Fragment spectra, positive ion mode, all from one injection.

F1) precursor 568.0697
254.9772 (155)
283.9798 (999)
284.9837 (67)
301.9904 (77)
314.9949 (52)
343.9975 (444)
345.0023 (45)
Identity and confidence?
Reads as inorganic or metal-containing ion. Eluted at 1.5 min.

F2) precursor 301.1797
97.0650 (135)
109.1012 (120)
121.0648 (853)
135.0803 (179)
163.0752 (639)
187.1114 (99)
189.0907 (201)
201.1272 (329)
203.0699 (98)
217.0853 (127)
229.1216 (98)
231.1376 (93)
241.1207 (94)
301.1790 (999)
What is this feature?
Small ions: 135.0803 C9H11O+, 121.0648 C8H9O+, 109.1012 C8H13+, 97.0650 C6H9O+. Eluted at 2.9 min.

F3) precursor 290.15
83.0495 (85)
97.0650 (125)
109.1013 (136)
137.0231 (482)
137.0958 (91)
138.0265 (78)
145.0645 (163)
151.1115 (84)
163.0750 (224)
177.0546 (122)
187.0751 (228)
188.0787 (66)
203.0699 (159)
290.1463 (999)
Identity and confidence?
Small ions: 151.1115 C10H15O+, 137.0958 C9H13O+, 109.1013 C8H13+, 97.0650 C6H9O+, 83.0495 C5H7O+. Eluted at 2.8 min.

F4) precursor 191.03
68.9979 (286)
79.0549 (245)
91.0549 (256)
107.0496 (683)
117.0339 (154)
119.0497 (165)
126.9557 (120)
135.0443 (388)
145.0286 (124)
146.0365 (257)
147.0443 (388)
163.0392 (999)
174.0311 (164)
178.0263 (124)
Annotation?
Small ions: 107.0496 C7H7O+. Eluted at 2.6 min.

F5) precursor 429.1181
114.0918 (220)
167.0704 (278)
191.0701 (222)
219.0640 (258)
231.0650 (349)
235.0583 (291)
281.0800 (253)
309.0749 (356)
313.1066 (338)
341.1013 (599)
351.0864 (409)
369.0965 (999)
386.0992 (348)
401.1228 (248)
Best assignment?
Small ions: 114.0918 C6H12NO+. Eluted at 2.8 min.

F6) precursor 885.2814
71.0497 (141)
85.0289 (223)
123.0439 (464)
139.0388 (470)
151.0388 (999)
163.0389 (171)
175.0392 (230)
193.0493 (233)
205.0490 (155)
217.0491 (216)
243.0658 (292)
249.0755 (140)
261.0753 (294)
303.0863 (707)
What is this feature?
Small ions: 139.0388 C7H7O3+, 123.0439 C7H7O2+, 85.0289 C4H5O2+, 71.0497 C4H7O+. Eluted at 1.8 min.

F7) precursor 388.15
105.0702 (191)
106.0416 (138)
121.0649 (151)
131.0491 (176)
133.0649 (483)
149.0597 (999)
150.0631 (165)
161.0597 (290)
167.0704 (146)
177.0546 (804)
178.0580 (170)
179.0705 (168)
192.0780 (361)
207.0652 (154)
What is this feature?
Small ions: 121.0649 C8H9O+, 105.0702 C8H9+. Eluted at 2.6 min.

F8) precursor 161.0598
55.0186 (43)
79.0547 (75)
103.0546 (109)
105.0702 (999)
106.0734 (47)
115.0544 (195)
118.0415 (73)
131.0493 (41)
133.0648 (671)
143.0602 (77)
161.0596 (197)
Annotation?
Small ions: 115.0544 C9H7+, 105.0702 C8H9+, 103.0546 C8H7+, 79.0547 C6H7+. Eluted at 2.6 min.

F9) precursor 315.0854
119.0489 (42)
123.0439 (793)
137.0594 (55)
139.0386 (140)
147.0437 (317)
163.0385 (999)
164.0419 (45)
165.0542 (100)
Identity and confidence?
Small ions: 123.0439 C7H7O2+. Eluted at 1.4 min.

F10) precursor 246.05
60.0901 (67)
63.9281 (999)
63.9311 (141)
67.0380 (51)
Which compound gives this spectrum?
Reads as inorganic or metal-containing ion. Eluted at 2.1 min.

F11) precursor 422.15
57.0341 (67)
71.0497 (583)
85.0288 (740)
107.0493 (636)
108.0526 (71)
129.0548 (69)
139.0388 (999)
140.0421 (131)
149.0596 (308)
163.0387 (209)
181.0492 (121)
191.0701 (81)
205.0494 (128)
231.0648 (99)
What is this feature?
Small ions: 139.0388 C7H7O3+, 129.0548 C6H9O3+, 107.0493 C7H7O+, 85.0288 C4H5O2+, 71.0497 C4H7O+, 57.0341 C3H5O+. Eluted at 1.7 min.

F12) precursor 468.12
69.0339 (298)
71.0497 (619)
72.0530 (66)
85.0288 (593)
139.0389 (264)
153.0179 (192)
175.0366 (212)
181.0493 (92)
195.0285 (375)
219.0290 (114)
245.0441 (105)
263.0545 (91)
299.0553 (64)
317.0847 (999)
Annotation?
Best ion formula, uncertain: C21H23O12+. The selected precursor is its M+1 isotope peak. Eluted at 1.8 min.

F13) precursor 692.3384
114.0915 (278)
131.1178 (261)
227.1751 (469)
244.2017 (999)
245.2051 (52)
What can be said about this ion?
Small ions: 131.1178 C6H15N2O+, 114.0915 C6H12NO+. Eluted at 1.5 min.

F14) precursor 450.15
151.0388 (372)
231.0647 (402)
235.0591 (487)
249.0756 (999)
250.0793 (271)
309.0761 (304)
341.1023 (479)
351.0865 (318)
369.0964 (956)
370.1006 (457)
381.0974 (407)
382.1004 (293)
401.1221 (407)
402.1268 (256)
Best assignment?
Unknown. Eluted at 2.0 min.

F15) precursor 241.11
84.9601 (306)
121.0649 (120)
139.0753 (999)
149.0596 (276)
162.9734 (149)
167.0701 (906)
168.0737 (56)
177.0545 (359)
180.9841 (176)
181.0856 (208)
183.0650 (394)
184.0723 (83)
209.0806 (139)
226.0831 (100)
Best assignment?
Likely calcium adduct ion: CaC9H19N3O2+. Eluted at 1.5 min.

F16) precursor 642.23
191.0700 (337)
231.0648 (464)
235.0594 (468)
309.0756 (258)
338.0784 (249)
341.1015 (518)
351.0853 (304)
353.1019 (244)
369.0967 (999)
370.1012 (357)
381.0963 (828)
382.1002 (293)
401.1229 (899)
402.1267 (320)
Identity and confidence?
No annotation. Eluted at 2.8 min.

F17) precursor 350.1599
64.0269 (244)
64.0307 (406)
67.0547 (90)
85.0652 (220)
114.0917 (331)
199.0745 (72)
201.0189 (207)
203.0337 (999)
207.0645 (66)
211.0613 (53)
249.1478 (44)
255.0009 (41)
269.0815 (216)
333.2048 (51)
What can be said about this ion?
Small ions: 114.0917 C6H12NO+, 85.0652 C5H9O+, 67.0547 C5H7+. Eluted at 2.7 min.

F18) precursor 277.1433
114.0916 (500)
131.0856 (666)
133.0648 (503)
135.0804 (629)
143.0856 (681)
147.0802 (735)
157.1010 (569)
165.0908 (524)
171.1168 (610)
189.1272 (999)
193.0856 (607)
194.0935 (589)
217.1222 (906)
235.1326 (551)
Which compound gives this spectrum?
Small ions: 171.1168 C13H15+, 157.1010 C12H13+, 143.0856 C11H11+, 135.0804 C9H11O+, 131.0856 C10H11+, 114.0916 C6H12NO+. Eluted at 2.2 min.

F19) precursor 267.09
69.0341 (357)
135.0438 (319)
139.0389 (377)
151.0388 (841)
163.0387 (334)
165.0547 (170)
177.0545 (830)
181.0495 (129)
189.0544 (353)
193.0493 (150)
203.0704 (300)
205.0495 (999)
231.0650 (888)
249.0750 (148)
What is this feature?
Likely calcium adduct ion: CaC12H19O4+. Eluted at 1.5 min.

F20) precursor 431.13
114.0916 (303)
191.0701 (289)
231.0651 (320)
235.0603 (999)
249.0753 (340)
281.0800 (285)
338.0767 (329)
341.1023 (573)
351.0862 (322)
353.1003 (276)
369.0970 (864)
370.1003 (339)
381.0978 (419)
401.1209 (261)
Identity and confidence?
Small ions: 114.0916 C6H12NO+. Eluted at 2.8 min.

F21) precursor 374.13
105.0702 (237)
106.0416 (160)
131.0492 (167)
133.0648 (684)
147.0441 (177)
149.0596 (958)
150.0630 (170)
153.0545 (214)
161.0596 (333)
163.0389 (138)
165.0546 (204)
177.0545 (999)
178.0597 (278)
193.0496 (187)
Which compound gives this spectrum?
Best ion formula, uncertain: C20H21O7+. The selected precursor is its M+1 isotope peak. Eluted at 2.3 min.

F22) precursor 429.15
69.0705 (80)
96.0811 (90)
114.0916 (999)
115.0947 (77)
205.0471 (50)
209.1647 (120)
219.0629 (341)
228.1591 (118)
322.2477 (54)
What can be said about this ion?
Small ions: 114.0916 C6H12NO+, 96.0811 C6H10N+, 69.0705 C5H9+. Eluted at 2.7 min.

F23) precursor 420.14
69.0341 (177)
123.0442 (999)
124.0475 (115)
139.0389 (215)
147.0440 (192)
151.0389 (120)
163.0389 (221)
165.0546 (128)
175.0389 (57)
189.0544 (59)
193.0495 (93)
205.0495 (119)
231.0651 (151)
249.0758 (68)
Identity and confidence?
Small ions: 139.0389 C7H7O3+, 123.0442 C7H7O2+, 69.0341 C4H5O+. Eluted at 1.4 min.

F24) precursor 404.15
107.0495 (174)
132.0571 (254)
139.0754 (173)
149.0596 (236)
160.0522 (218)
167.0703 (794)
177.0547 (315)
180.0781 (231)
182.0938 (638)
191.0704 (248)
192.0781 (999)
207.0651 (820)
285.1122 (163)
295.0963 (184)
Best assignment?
Small ions: 107.0495 C7H7O+. Eluted at 2.6 min.

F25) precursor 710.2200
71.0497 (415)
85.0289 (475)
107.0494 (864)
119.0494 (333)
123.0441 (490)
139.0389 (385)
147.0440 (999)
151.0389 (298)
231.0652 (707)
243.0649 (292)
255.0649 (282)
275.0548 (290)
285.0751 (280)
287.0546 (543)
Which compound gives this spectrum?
Small ions: 139.0389 C7H7O3+, 123.0441 C7H7O2+, 107.0494 C7H7O+, 85.0289 C4H5O2+, 71.0497 C4H7O+. Eluted at 1.5 min.

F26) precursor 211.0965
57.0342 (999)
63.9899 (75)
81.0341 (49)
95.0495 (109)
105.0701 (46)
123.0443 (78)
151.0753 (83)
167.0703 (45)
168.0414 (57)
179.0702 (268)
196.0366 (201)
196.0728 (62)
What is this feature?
Small ions: 123.0443 C7H7O2+, 95.0495 C6H7O+. Eluted at 2.8 min.

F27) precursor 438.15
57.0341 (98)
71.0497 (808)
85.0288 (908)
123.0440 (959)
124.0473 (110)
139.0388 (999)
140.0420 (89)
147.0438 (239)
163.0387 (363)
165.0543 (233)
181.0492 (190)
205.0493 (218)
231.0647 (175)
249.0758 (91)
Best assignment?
Small ions: 139.0388 C7H7O3+, 123.0440 C7H7O2+, 85.0288 C4H5O2+, 71.0497 C4H7O+, 57.0341 C3H5O+. Eluted at 1.7 min.

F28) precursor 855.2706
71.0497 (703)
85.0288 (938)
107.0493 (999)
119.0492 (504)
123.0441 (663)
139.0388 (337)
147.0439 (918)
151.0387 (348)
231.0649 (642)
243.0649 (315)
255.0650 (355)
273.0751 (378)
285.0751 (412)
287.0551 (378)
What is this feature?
Small ions: 139.0388 C7H7O3+, 123.0441 C7H7O2+, 107.0493 C7H7O+, 85.0288 C4H5O2+, 71.0497 C4H7O+. Eluted at 1.5 min.

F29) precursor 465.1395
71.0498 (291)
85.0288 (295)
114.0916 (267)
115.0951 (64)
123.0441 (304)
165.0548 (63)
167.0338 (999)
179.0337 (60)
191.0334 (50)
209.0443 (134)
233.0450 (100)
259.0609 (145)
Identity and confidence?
Small ions: 123.0441 C7H7O2+, 114.0916 C6H12NO+, 85.0288 C4H5O2+. Eluted at 2.3 min.

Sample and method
Species: Euphorbiaceae
Mass spectrometer: Q-Exactive Plus
Study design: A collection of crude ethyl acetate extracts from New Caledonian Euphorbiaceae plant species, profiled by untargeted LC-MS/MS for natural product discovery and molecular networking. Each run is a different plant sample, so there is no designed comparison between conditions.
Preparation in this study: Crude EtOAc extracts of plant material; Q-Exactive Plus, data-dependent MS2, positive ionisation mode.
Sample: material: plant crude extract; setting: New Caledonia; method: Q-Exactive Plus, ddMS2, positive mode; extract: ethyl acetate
Study: New Caledonian Euphorbiaceae part1
